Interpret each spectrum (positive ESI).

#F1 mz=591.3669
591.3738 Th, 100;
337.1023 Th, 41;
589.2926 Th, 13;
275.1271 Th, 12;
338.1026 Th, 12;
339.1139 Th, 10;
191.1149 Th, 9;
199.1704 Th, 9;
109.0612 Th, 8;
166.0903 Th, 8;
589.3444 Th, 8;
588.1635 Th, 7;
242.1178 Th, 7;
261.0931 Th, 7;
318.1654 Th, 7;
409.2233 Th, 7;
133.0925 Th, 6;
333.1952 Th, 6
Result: Ion formula probably C28H56NaO11+. Another ion of the same compound would help confirm this. Eluted at 5.7 min.

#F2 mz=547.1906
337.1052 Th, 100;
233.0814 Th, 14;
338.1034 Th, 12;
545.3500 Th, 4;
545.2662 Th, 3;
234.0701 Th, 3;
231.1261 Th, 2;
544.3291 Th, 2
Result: Ranked ion formulas (unconfirmed): C26H31N2O11+ 0.09. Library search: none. Eluted at 5.8 min.

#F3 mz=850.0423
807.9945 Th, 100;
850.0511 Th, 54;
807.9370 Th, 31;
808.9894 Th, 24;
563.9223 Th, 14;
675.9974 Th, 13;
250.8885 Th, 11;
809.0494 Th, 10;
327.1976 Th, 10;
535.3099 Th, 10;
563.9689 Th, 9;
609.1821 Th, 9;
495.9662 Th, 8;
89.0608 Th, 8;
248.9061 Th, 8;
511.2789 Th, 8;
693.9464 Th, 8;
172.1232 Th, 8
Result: Neutral losses: C3H6 to 807.9945. By mass alone: 89.0608 C4H9O2+. No confident formula. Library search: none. Eluted at 5.9 min.

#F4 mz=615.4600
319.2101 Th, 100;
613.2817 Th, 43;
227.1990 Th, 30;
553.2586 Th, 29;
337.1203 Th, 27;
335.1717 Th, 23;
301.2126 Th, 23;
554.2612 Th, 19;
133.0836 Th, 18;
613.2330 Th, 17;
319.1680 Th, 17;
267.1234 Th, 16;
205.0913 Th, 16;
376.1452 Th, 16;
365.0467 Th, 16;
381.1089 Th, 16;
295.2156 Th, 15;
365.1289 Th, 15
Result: The ion is C36H64NaO6+. A better scan would help confirm this. Much of the strong signal is not assigned to this ion. Eluted at 5.9 min.

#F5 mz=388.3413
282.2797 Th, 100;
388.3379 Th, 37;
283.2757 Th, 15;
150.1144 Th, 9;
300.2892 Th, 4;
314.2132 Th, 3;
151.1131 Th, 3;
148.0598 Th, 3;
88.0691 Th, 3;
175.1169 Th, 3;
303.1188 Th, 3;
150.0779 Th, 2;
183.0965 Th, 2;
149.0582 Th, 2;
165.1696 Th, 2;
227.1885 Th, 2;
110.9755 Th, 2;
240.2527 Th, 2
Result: Fragments: 300.2892 C18H38NO2+, 282.2797 C18H36NO+. Ion formula probably C22H46NO4+. Estimated probability 0.63. Eluted at 6.7 min.
Ranked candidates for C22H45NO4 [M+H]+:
  N-[2-[2-(2-hydroxyethoxy)ethoxy]ethyl]hexadecanamide, CCCCCCCCCCCCCCCC(=O)NCCOCCOCCO, p=14%
  other, p=86%

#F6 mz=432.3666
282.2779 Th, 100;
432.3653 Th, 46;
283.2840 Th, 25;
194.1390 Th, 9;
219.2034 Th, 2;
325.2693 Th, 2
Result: Ion formula probably C24H50NO5+. Estimated probability 0.57. Eluted at 6.8 min.
Ranked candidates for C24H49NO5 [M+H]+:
  CCCCCCCCCCCCCCCC(=O)NCCOCCOCCOCCO, p=11%
  other, p=89%

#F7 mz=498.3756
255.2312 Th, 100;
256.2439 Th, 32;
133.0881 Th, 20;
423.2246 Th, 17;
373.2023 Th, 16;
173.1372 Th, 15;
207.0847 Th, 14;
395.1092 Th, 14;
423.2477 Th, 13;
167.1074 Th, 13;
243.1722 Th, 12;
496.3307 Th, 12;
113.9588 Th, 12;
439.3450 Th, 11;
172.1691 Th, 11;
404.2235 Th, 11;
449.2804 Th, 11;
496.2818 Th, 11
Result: Ion formula probably C28H52NO6+. A better scan would help confirm this. Estimated probability 0.76. Eluted at 6.8 min.

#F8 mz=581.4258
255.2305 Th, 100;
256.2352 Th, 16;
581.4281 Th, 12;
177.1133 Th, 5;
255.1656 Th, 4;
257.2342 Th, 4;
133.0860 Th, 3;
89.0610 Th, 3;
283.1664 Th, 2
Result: Peaks explained: 255.2305 C16H31O2+, 177.1133 C8H17O4+. [M+H]+ of C30H60O10; a weak lead is CCCCCCCCCCCCCC(=O)OCCOCCOCCOCCOCCOCCOCCOCCO or something close to it. Likely class: Fatty Acyls. Estimated probability 0.67. Eluted at 7.0 min.
Ranked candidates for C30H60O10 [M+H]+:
  CCCCCCCCCCCCCC(=O)OCCOCCOCCOCCOCCOCCOCCOCCO, p=67%
  other, p=33%

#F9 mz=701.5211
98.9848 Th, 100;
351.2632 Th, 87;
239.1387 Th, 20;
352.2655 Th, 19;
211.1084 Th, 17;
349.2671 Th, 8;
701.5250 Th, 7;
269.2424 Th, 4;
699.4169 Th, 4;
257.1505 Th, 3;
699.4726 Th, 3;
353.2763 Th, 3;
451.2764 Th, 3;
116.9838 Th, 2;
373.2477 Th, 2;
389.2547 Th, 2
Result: Main product ions: 351.2632 C18H40O4P+, 98.9848 H4O4P+. Ion formula probably C36H79O8P2+. Likely class: Organic phosphoric acids and derivatives. Estimated probability 0.85. Eluted at 7.1 min.

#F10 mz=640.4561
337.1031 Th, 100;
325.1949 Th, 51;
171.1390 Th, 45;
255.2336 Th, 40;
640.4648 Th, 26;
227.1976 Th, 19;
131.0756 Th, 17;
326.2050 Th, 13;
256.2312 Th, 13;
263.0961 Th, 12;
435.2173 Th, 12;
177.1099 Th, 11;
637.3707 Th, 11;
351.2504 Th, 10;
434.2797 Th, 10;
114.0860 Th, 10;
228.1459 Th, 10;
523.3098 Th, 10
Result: Ion formula probably C32H66NO11+. A better scan would help confirm this. Eluted at 7.2 min.

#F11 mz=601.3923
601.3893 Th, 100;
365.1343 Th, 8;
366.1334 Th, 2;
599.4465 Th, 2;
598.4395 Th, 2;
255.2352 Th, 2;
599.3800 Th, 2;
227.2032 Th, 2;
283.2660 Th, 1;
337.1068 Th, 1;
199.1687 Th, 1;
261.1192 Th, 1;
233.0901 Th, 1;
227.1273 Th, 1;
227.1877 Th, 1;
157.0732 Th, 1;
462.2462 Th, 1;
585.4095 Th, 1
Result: The ion is C30H58NaO10+. Another ion of the same compound would help confirm this. Eluted at 7.3 min.

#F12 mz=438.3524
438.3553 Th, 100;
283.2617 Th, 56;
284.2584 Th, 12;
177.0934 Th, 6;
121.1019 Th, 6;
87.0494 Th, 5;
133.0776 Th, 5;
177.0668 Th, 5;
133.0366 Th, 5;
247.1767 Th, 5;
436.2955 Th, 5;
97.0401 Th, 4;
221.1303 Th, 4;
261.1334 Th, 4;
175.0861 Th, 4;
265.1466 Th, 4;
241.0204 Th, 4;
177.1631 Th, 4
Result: By mass alone: 121.1019 C9H13+, 97.0401 C4H5N2O+. No confident formula. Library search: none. Eluted at 7.4 min.

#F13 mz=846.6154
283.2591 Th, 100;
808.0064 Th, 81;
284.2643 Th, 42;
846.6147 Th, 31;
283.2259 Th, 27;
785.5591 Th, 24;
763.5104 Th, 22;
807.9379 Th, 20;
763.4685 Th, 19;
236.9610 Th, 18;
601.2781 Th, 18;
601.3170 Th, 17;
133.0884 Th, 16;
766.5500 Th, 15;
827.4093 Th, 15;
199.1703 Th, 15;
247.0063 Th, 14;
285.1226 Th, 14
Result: Ion formula probably C42H88NO15+. A better scan would help confirm this. Much of the strong signal is not assigned to this ion. Eluted at 7.5 min.

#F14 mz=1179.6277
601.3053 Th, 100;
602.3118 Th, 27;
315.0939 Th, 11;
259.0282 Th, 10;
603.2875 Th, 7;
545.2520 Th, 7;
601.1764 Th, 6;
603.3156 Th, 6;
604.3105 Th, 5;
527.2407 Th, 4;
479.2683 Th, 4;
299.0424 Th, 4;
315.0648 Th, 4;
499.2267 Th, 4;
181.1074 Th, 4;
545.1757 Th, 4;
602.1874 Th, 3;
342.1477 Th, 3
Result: Ion formula probably C56H102NaO20P2+. Another ion of the same compound would help confirm this. Much of the strong signal is not assigned to this ion. Eluted at 7.5 min.

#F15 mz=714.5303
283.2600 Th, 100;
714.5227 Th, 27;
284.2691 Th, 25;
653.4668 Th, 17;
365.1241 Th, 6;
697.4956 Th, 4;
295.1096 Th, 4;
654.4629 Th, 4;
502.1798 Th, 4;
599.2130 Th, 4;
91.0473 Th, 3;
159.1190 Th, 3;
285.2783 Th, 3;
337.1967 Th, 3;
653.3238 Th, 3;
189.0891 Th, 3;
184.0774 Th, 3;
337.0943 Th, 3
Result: Ion formula probably C36H76NO12+. A better scan would help confirm this. Much of the strong signal is not assigned to this ion. Eluted at 7.5 min.

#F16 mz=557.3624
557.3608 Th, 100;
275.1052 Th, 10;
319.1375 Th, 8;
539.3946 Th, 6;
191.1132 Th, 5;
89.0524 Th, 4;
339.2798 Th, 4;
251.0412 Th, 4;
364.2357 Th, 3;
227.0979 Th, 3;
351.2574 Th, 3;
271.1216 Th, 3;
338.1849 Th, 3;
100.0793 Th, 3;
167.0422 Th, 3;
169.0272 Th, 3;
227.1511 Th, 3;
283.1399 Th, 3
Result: No confident formula. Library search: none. Eluted at 7.5 min.

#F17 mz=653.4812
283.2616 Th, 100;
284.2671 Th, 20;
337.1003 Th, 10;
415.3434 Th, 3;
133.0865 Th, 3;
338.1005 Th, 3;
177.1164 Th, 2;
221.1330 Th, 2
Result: [M+H]+ of C34H68O11; a weak lead is CCCCCCCCCCCCCCCC(=O)OCCOCCOCCOCCOCCOCCOCCOCCOCCO or something close to it. Estimated probability 0.62. Eluted at 7.5 min.
Ranked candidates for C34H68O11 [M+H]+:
  CCCCCCCCCCCCCCCC(=O)OCCOCCOCCOCCOCCOCCOCCOCCOCCO, p=62%
  other, p=38%

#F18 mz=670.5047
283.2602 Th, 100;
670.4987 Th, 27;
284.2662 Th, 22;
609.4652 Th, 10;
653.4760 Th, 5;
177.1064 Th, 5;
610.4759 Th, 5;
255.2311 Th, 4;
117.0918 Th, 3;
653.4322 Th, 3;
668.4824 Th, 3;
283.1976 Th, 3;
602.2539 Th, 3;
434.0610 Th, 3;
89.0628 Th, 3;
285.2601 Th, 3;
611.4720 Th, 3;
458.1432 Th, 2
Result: Ion formula probably C34H72NO11+. Another ion of the same compound would help confirm this. Estimated probability 0.68. Eluted at 7.6 min.

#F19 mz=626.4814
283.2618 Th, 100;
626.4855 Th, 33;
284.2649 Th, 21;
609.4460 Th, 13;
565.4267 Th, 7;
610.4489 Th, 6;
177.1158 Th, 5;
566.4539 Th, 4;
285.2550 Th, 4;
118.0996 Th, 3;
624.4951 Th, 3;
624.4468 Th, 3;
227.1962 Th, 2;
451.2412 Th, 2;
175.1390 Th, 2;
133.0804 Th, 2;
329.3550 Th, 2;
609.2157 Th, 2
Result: [M+NH4]+ of C32H64O10; a weak lead is CCCCCCCCCCCCCCCC(=O)OCCOCCOCCOCCOCCOCCOCCOCCO or something close to it. A better scan would help confirm this. Estimated probability 0.67. Eluted at 7.6 min.
Ranked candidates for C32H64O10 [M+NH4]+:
  CCCCCCCCCCCCCCCC(=O)OCCOCCOCCOCCOCCOCCOCCOCCO, p=67%
  other, p=33%

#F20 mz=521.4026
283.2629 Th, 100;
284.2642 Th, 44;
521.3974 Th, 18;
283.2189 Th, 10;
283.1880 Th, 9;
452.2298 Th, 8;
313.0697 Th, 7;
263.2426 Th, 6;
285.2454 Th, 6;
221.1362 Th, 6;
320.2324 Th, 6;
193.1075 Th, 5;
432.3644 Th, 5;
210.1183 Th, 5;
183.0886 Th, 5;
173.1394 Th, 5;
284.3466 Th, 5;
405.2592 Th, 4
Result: Ion formula probably C28H57O8+. Estimated probability 0.61. Eluted at 7.6 min.
Ranked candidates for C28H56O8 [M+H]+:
  CCCCCCCC(OC(O)COCCOCCOCCOCCOCCO)=C(C)CCCCCC, p=7%
  CCCCCCCCCCCCCCCC(=O)OCCOCCOCCOCCOCCOCCO, p=6%
  other, p=87%

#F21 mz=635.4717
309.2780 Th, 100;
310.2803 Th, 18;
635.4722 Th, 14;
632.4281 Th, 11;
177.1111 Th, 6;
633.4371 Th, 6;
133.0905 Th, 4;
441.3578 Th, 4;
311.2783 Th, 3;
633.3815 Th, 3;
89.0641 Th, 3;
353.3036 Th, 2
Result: [M+H]+ of C34H66O10; a weak lead is CCCCCCCCC=CCCCCCCCC(=O)OCCOCCOCCOCCOCCOCCOCCOCCO or something close to it. Estimated probability 0.50. Eluted at 7.7 min.
Ranked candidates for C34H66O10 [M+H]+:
  CCCCCCCCC=CCCCCCCCC(=O)OCCOCCOCCOCCOCCOCCOCCOCCO, p=50%
  other, p=50%

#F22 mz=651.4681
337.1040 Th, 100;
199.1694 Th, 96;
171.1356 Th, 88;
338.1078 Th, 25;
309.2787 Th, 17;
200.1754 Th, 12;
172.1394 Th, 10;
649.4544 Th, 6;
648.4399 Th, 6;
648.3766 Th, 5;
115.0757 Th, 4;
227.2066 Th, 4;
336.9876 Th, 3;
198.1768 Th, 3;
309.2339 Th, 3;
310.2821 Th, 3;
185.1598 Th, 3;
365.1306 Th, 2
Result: Assigned ions: 309.2787 C20H37O2+, 199.1694 C12H23O2+. Ion formula probably C34H67O11+. Eluted at 7.7 min.

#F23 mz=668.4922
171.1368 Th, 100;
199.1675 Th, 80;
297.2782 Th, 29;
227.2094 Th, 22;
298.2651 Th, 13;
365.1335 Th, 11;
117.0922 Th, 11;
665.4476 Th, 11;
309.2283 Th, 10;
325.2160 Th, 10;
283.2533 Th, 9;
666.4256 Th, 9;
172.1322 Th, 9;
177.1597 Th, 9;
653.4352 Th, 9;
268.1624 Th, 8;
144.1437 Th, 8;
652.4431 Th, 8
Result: Ion C34H70NO11+, likely [M+NH4]+ of C34H66O11; structure open. A better scan would help confirm this. Estimated probability 0.87. Eluted at 7.7 min.
Ranked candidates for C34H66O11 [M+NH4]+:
  CCCCCCCCCC(=O)OCCOCCOCCOCCOCCOCCOCCOCCOC(=O)CCCCCCC, p=42%
  CCCCCCCCCC(=O)OCCOCCOCCOCCOCCOCCOCCOCCOC(=O)C(CC)CCCC, p=14%
  other, p=44%

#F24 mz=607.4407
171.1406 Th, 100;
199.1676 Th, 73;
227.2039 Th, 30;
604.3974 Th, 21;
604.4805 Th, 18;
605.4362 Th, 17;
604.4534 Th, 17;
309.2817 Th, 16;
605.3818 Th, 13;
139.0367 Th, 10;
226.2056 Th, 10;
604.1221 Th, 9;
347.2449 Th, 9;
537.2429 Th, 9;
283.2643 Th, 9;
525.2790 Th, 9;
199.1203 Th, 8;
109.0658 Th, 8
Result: Ion formula probably C32H63O10+. A better scan would help confirm this. Much of the strong signal is not assigned to this ion. Eluted at 7.8 min.

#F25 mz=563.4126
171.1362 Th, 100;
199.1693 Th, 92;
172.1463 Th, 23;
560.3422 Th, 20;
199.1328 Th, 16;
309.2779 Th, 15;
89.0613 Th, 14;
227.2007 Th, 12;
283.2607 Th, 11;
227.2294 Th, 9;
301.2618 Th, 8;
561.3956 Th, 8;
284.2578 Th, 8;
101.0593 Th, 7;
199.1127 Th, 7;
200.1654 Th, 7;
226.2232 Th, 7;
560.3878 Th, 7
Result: By mass alone: 89.0613 C4H9O2+. No confident formula. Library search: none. Eluted at 7.8 min.

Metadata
Sample origin: Homo sapiens
Acquired on: maXis
Preparation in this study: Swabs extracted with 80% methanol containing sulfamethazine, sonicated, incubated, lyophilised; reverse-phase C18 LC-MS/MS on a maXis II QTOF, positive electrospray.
Sample metadata: method: reverse phase C18, positive ESI, maXis II; material: skin swab; treatment: decomposition of donor body outdoors; clinical group: deceased; extract: 80% methanol
Dataset: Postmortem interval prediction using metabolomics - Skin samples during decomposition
